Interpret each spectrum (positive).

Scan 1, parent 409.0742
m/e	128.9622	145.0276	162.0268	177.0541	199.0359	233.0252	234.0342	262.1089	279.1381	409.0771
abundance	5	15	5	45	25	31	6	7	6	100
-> Likely formula C16H18O11 ([M+Na]+, ion C16H18NaO11+). Retention time: 1.7 min.
Peak formulas, by exact mass: 145.0276 = C9H5O2+ | 177.0541 = C10H9O3+ | 199.0359 = C10H8NaO3+ | 233.0252 = C6H10NaO8+ | 409.0771 = C16H18NaO11+ (precursor)
Possible structures for C16H18O11 [M+Na]+ (probability): O-Feruloylgalactaric acid, COc1cc(C=CC(=O)OC(C(=O)O)C(O)C(O)C(O)C(=O)O)ccc1O (20%) | other (80%)

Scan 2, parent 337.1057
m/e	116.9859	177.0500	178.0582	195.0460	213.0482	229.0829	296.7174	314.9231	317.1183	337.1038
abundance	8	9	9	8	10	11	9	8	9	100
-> Ion formula probably C18H18NaO5+. This scan alone may not settle the call. Retention time: 1.7 min.

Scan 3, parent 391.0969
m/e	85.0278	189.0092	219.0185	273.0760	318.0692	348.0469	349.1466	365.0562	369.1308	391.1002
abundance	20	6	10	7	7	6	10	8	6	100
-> Ion formula probably C17H20NaO9+. This ion alone may not settle the call. Retention time: 1.9 min.

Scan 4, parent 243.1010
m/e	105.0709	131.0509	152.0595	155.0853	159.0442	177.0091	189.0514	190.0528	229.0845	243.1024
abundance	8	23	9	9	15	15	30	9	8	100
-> The ion is C15H15O3+. This scan alone may not settle the call. Retention time: 1.8 min.

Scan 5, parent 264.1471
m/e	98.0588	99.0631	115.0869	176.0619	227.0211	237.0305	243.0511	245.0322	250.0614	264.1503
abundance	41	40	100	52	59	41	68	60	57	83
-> Small ions: 115.0869 C5H11N2O+. Formula: undetermined. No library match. Retention time: 1.7 min.

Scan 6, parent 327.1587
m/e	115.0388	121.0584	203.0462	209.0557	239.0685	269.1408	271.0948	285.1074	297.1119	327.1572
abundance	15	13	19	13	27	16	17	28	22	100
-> Ion formula probably C20H23O4+. Retention time: 1.9 min.

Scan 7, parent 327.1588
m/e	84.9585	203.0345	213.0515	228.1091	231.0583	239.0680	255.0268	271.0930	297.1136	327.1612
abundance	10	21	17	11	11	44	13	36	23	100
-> The ion is C20H23O4+. Retention time: 1.8 min.

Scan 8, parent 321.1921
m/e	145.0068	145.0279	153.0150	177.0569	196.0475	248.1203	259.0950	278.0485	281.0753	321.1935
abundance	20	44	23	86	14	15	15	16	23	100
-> The ion is C16H25N4O3+. This scan alone may not settle the call. Retention time: 1.9 min.

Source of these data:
Organism: Citrus sinensis
MS platform: maXis 4G
Preparation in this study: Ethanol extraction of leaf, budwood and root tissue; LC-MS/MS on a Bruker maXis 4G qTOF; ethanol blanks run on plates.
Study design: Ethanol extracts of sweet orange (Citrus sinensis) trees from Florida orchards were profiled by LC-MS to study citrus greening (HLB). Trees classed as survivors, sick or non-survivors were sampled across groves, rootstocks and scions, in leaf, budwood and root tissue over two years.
Extract: ethanol
Health: Sick
Setting: orchard grove
Genotype: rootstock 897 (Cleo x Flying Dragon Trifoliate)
Material: Budwood
Disease rating: 4.5
Strain: Ruby Red scion
Study: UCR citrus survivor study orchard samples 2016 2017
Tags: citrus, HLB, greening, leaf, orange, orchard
